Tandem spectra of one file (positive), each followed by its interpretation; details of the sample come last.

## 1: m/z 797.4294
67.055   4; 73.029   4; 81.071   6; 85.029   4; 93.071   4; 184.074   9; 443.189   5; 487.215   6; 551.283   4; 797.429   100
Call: Unknown. CE 27.5.

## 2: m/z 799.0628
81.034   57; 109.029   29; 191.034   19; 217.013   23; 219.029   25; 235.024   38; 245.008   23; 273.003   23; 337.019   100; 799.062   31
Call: C34H23O23+; most likely C34H22O23 as [M+H]+. No structure assigned. Likely class: Tannins. Confidence 0.82. CE 27.5.
Annotated peaks: 799.062: C34H23O23+ precursor | 337.019: C14H9O10+ | 235.024: C11H7O6+ | 219.029: C11H7O5+ | 191.034: C10H7O4+ | 109.029: C6H5O2+ | 81.034: C5H5O+

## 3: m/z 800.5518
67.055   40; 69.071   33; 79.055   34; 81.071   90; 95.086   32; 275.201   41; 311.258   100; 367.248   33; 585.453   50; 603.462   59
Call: Low-mass fragments fit 95.086 C7H11+. CE 27.5.

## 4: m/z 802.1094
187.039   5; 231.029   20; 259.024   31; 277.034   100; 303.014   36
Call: [M+NH4]+ of C34H24O22; a weak lead is Pedunculagin, O=C1OCC2OC(O)C3OC(=O)c4cc(O)c(O)c(O)c4-c4c(cc(O)c(O)c4O)C(=O)OC3C2OC(=O)c2cc(O)c(O)c(O)c2-c2c1cc(O)c(O)c2O or something close to it. Likely class: Tannins. Confidence 0.53. CE 27.5.
Ranked candidates for C34H24O22 [M+NH4]+: Pedunculagin, O=C1OCC2OC(O)C3OC(=O)c4cc(O)c(O)c(O)c4-c4c(cc(O)c(O)c4O)C(=O)OC3C2OC(=O)c2cc(O)c(O)c(O)c2-c2c1cc(O)c(O)c2O 18% | something else 82%
Annotated peaks: 277.034: C13H9O7+ | 259.024: C13H7O6+ | 231.029: C12H7O5+ | 187.039: C11H7O3+

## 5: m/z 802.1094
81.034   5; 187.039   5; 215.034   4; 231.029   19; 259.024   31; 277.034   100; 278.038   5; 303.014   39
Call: [M+NH4]+ of C34H24O22; a weak lead is Pedunculagin, O=C1OCC2OC(O)C3OC(=O)c4cc(O)c(O)c(O)c4-c4c(cc(O)c(O)c4O)C(=O)OC3C2OC(=O)c2cc(O)c(O)c(O)c2-c2c1cc(O)c(O)c2O or something close to it. Confidence 0.53. CE 27.5.
Ranked candidates for C34H24O22 [M+NH4]+: Pedunculagin, O=C1OCC2OC(O)C3OC(=O)c4cc(O)c(O)c(O)c4-c4c(cc(O)c(O)c4O)C(=O)OC3C2OC(=O)c2cc(O)c(O)c(O)c2-c2c1cc(O)c(O)c2O 18% | something else 82%
Annotated peaks: 277.034: C13H9O7+ | 259.024: C13H7O6+ | 231.029: C12H7O5+ | 215.034: C12H7O4+ | 187.039: C11H7O3+ | 81.034: C5H5O+

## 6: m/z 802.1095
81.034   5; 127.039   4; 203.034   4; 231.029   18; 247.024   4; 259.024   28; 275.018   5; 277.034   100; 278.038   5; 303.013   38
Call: [M+NH4]+ of C34H24O22; a weak lead is Pedunculagin, O=C1OCC2OC(O)C3OC(=O)c4cc(O)c(O)c(O)c4-c4c(cc(O)c(O)c4O)C(=O)OC3C2OC(=O)c2cc(O)c(O)c(O)c2-c2c1cc(O)c(O)c2O or something close to it. Confidence 0.53. CE 27.5.
Ranked candidates for C34H24O22 [M+NH4]+: Pedunculagin, O=C1OCC2OC(O)C3OC(=O)c4cc(O)c(O)c(O)c4-c4c(cc(O)c(O)c4O)C(=O)OC3C2OC(=O)c2cc(O)c(O)c(O)c2-c2c1cc(O)c(O)c2O 18% | something else 82%
Annotated peaks: 277.034: C13H9O7+ | 275.018: C13H7O7+ | 259.024: C13H7O6+ | 247.024: C12H7O6+ | 231.029: C12H7O5+ | 203.034: C11H7O4+ | 127.039: C6H7O3+ | 81.034: C5H5O+

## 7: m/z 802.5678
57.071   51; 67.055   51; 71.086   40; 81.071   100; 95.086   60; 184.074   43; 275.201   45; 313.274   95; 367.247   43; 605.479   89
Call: Low-mass fragments fit 95.086 C7H11+. CE 27.5.

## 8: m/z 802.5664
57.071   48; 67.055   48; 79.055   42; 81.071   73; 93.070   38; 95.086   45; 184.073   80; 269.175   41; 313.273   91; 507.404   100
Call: Low-mass fragments fit 95.086 C7H11+, 93.070 C7H9+. CE 27.5.

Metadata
Organism listed for the study: Persicaria chinensis
Mass spectrometer: Q Exactive
Data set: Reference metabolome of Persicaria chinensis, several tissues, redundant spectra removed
